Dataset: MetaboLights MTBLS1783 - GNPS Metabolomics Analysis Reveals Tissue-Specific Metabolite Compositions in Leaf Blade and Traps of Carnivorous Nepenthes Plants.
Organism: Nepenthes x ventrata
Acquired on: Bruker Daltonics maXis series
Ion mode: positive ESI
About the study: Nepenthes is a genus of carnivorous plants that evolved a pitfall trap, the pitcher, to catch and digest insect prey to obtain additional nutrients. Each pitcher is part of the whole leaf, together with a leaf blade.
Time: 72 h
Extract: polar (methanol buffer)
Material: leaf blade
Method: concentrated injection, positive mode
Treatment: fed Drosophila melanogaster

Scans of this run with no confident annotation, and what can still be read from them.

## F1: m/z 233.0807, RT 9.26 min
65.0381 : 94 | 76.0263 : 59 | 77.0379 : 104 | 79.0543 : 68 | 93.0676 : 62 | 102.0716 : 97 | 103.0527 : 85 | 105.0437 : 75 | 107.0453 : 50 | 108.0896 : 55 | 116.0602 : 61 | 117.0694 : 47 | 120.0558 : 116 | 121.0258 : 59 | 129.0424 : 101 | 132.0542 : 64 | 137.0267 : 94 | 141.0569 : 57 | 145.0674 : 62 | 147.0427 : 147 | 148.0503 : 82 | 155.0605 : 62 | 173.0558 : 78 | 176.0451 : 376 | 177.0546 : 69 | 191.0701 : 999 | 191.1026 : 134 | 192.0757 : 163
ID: Ion C13H13O4+, likely [M+H]+ of C13H12O4; structure open. This scan alone may not settle the call.
Annotated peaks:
- 191.0701 C11H11O3+
- 177.0546 C10H9O3+
- 120.0558 C8H8O+•
- 117.0694 C9H9+
- 79.0543 C6H7+
- 77.0379 C6H5+
- 65.0381 C5H5+

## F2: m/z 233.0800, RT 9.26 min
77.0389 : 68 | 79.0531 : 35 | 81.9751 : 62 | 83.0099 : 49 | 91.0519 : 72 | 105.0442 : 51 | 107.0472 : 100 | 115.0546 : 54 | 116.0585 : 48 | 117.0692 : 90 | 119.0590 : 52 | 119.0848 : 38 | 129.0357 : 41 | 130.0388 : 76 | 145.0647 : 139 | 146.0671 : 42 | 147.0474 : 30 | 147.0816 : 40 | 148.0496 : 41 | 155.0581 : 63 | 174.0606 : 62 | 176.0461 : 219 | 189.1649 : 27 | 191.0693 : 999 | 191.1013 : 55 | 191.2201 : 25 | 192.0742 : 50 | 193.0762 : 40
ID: Ion C13H13O4+, likely [M+H]+ of C13H12O4; structure open. This scan alone may not settle the call.
Annotated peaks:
- 191.0693 C11H11O3+
- 176.0461 C10H8O3+•
- 145.0647 C10H9O+
- 117.0692 C9H9+
- 115.0546 C9H7+
- 77.0389 C6H5+

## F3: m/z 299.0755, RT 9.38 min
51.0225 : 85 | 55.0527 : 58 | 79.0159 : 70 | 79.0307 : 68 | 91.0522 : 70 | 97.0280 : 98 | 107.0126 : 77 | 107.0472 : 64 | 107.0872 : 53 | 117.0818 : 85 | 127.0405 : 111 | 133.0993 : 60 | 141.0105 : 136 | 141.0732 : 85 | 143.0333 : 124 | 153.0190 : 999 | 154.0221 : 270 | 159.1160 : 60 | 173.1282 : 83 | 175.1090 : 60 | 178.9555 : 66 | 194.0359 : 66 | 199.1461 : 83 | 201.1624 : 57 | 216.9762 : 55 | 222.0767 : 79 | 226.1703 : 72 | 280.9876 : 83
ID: Tentative composition C13H15O8+.

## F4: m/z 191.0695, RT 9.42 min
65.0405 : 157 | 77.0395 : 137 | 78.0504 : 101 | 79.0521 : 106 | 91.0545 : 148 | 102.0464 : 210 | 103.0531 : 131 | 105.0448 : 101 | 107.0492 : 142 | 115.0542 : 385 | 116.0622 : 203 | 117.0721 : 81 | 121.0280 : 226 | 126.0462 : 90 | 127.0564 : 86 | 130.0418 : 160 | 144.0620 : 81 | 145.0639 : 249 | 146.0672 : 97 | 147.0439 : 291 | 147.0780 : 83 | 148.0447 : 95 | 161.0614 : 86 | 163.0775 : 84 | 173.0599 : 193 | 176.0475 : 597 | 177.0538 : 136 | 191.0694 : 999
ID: Ion C11H11O3+, likely [M+H]+ of C11H10O3; structure open.

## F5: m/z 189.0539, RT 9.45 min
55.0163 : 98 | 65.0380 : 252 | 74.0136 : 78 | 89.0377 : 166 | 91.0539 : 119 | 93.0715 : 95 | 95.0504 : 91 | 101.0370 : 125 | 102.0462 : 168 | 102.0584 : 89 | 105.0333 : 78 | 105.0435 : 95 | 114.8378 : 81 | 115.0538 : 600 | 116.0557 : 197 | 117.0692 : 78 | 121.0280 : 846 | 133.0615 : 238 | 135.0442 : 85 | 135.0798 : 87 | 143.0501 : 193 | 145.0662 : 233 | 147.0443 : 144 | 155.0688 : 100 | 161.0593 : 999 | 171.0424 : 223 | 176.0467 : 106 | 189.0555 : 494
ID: [M+H]+ of C11H8O3; a weak lead is Plumbagin, CC1=CC(=O)c2c(O)cccc2C1=O or something close to it.
Possible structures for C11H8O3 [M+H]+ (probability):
- Plumbagin, CC1=CC(=O)c2c(O)cccc2C1=O 31%
- Isoplumbagin, CC1=CC(=O)c2cccc(O)c2C1=O 7%
- other 62%
Annotated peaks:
- 189.0555 C11H9O3+ precursor
- 176.0467 C10H8O3+•
- 161.0593 C10H9O2+
- 147.0443 C9H7O2+
- 135.0442 C8H7O2+
- 121.0280 C7H5O2+
- 117.0692 C9H9+
- 115.0538 C9H7+
- 105.0333 C7H5O+
- 102.0462 C8H6+•
- 91.0539 C7H7+
- 89.0377 C7H5+
- 65.0380 C5H5+

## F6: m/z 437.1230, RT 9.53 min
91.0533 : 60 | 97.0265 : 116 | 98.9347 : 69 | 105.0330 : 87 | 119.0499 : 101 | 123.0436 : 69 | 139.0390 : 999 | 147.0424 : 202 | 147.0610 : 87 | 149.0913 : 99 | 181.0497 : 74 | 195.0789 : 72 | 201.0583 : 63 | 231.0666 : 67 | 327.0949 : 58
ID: Tentative composition C24H21O8+.
Annotated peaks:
- 181.0497 C9H9O4+
- 139.0390 C7H7O3+
- 123.0436 C7H7O2+
- 119.0499 C8H7O+
- 105.0330 C7H5O+
- 91.0533 C7H7+

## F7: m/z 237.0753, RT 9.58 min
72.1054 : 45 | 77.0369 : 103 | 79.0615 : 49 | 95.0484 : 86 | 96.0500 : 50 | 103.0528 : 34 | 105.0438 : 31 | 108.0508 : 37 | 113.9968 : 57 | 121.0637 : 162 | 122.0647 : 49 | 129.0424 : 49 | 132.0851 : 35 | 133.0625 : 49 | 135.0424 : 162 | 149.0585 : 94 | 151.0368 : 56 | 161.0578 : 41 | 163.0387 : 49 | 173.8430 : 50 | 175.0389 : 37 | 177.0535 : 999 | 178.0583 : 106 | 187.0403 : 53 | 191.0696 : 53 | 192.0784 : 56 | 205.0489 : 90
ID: Tentative composition C12H13O5+. This scan alone may not settle the call.
Possible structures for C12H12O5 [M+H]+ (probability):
- 7-(1,2-dihydroxyethoxy)-4-methylchromen-2-one, Cc1cc(=O)oc2cc(OC(O)CO)ccc12 16%
- other 84%
Annotated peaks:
- 205.0489 C11H9O4+
- 191.0696 C11H11O3+
- 177.0535 C10H9O3+
- 163.0387 C9H7O3+
- 149.0585 C9H9O2+
- 121.0637 C8H9O+
- 95.0484 C6H7O+

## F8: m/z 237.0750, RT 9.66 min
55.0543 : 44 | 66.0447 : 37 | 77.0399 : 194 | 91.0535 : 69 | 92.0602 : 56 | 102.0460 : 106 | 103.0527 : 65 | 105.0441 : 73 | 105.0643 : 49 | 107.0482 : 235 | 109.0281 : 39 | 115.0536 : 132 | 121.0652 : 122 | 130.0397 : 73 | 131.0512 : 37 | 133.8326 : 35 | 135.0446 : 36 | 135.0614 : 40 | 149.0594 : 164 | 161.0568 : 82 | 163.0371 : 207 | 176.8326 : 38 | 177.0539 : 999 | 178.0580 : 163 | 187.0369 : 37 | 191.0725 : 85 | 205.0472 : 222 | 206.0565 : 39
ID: The ion is C12H13O5+. This scan alone may not settle the call.
Annotated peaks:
- 177.0539 C10H9O3+
- 149.0594 C9H9O2+
- 121.0652 C8H9O+
- 115.0536 C9H7+
- 107.0482 C7H7O+
- 102.0460 C8H6+•
- 91.0535 C7H7+
- 55.0543 C4H7+

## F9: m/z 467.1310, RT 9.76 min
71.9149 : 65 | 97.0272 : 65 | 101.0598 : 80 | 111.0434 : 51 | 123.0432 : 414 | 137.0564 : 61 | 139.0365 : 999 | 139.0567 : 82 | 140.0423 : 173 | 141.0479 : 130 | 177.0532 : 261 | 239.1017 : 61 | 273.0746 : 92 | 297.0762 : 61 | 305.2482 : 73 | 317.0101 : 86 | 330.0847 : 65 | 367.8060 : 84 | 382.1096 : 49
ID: Tentative composition C25H23O9+. This scan alone may not settle the call. Some main peaks are unassigned, so the spectrum may be mixed.

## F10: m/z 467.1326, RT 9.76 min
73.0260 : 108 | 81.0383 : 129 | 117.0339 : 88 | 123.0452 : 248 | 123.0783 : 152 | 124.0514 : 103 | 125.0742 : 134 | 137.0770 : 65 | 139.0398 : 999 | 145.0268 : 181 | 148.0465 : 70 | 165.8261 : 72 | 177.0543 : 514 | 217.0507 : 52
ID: Tentative composition C25H23O9+. This scan alone may not settle the call.

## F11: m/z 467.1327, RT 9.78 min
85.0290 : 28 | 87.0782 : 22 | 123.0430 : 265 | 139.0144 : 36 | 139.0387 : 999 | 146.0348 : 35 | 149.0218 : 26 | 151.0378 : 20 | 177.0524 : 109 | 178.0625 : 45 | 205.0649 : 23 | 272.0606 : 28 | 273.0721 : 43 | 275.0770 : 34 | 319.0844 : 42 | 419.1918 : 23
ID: Likely COc1cc(C=CC(=O)OC2Cc3c(O)cc(O)cc3OC2c2ccc(O)c(O)c2)ccc1O (C25H22O9, [M+H]+).
Possible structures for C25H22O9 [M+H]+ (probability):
- COc1cc(C=CC(=O)OC2Cc3c(O)cc(O)cc3OC2c2ccc(O)c(O)c2)ccc1O 73%
- other 27%
Annotated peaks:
- 139.0387 C7H7O3+
- 123.0430 C7H7O2+ (piece *c1ccc(O)c(OC)c1)

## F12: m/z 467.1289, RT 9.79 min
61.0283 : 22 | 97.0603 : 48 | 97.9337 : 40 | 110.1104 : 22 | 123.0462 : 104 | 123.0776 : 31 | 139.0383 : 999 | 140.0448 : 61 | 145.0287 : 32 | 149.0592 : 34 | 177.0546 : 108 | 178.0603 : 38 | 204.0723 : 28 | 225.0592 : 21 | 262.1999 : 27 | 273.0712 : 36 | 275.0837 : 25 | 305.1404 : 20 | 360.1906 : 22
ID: Tentative composition C25H23O9+. This scan alone may not settle the call.
Annotated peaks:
- 177.0546 C10H9O3+
- 139.0383 C7H7O3+

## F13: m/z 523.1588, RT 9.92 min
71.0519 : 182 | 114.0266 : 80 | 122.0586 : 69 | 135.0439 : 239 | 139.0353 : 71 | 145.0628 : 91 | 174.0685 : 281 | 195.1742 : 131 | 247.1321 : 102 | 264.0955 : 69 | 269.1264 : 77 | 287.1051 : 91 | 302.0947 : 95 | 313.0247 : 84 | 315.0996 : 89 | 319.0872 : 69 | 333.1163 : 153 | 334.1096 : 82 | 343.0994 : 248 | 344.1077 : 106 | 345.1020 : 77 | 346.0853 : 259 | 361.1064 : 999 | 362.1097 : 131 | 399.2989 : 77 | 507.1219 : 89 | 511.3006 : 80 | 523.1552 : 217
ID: Tentative composition C28H27O10+.
Annotated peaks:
- 523.1552 C28H27O10+ precursor
- 361.1064 C22H17O5+
- 344.1077 C15H20O9+•
- 315.0996 C21H15O3+
- 287.1051 C20H15O2+
- 247.1321 C15H19O3+
- 135.0439 C8H7O2+

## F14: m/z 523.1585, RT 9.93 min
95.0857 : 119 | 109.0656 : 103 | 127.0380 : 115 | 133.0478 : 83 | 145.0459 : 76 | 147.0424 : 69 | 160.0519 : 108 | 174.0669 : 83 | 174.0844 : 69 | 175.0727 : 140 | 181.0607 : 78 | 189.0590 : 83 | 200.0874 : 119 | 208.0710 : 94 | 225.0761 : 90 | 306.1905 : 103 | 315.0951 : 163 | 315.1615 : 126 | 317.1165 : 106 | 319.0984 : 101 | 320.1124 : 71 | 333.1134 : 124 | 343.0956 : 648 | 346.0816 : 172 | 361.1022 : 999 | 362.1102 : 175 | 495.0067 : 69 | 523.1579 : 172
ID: Tentative composition C28H27O10+. This scan alone may not settle the call.

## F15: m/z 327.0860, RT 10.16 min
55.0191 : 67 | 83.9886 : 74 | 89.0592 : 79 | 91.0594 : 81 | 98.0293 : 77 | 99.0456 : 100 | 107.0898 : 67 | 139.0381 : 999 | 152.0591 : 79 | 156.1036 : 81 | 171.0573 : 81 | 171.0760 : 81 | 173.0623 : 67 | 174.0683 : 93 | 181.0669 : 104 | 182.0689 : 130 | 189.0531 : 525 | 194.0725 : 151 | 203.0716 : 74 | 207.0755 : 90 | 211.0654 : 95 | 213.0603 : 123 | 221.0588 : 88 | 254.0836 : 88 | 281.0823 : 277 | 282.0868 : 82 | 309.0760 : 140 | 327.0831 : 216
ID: The ion is C18H15O6+. This scan alone may not settle the call.
Annotated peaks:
- 327.0831 C18H15O6+ precursor
- 309.0760 C18H13O5+
- 221.0588 C15H9O2+
- 194.0725 C14H10O+•
- 189.0531 C11H9O3+
- 139.0381 C7H7O3+

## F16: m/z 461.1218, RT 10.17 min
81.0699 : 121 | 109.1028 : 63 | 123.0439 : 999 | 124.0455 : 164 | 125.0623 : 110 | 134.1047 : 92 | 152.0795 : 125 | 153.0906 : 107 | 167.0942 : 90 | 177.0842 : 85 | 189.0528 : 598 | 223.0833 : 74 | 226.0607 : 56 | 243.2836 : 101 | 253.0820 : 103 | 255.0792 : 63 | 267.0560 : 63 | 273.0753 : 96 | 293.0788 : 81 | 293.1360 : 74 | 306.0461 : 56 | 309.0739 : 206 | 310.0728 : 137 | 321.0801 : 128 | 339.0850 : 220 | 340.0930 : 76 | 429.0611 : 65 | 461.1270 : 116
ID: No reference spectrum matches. Candidate ion formulas, none certain: C22H20F3N4O2S+ (score 0.18, explains 96%). Fragments with one fitting formula: 123.0439 C7H7O2+, 81.0699 C6H9+.

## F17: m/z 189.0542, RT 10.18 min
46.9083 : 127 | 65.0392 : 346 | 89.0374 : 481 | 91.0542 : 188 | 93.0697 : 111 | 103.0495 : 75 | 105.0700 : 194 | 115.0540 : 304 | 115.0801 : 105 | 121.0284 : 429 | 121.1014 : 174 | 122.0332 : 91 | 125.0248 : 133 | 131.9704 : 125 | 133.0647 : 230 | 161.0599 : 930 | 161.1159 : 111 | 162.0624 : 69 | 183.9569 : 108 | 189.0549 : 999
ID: [M+H]+ of C11H8O3; probably Plumbagin, CC1=CC(=O)c2c(O)cccc2C1=O or a near isomer. Likely class: Naphthalenes.
Possible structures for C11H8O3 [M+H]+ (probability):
- Plumbagin, CC1=CC(=O)c2c(O)cccc2C1=O 28%
- Isoplumbagin, CC1=CC(=O)c2cccc(O)c2C1=O 7%
- other 65%
Annotated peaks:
- 189.0549 C11H9O3+ precursor
- 161.0599 C10H9O2+
- 133.0647 C9H9O+
- 121.0284 C7H5O2+
- 115.0540 C9H7+
- 105.0700 C8H9+
- 91.0542 C7H7+
- 89.0374 C7H5+
- 65.0392 C5H5+

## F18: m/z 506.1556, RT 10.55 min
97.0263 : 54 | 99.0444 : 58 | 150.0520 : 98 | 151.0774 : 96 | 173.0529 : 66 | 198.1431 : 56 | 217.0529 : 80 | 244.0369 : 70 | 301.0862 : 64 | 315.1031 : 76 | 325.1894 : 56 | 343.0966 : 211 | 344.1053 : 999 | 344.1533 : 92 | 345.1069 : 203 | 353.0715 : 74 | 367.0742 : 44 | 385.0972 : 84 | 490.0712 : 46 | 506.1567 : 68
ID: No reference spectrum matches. Formula: undetermined. Losses from the precursor: C6H10O5 to 344.1053. Fragments with one fitting formula: 99.0444 C5H7O2+.

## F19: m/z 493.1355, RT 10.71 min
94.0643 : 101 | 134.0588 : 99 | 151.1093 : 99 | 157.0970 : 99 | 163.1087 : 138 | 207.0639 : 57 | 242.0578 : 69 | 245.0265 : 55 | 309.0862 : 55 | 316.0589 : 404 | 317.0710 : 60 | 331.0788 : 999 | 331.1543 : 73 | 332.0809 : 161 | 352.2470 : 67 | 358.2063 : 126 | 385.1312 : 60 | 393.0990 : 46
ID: Tentative composition C23H25O12+. This scan alone may not settle the call.
Annotated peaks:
- 331.1543 C19H23O5+
- 331.0788 C17H15O7+
- 317.0710 C9H17O12+
- 316.0589 C16H12O7+•
- 207.0639 C11H11O4+
